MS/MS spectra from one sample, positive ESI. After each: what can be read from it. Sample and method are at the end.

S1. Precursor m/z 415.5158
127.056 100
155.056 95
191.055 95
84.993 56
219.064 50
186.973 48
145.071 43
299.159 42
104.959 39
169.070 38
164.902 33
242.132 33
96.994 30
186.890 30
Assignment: Reads as inorganic or metal-containing ion. A better scan would help confirm this. Estimated probability 0.78. RT 0.2 min.

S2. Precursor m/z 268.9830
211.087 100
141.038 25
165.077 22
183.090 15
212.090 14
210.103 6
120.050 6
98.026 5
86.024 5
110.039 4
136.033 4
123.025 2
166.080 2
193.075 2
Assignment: Reads as inorganic or metal-containing ion. A better scan would help confirm this. Estimated probability 0.71. RT 0.2 min.

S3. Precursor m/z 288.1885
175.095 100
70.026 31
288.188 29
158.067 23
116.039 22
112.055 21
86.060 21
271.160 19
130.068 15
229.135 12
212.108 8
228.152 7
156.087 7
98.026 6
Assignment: Mass differences fit NH3 to 271.160. Fragments with one fitting formula: 86.060 C4H8NO+. RT 0.3 min.

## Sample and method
Organism: Paenibacillus
MS platform: impact HD
Study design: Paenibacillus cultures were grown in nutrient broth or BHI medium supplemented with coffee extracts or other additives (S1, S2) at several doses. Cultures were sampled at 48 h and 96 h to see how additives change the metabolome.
Sample metadata: material: bacterial culture extract; time: 48 h; medium: BHI
Data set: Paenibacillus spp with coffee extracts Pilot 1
Keywords: Paenibacillus, Coffee
Repository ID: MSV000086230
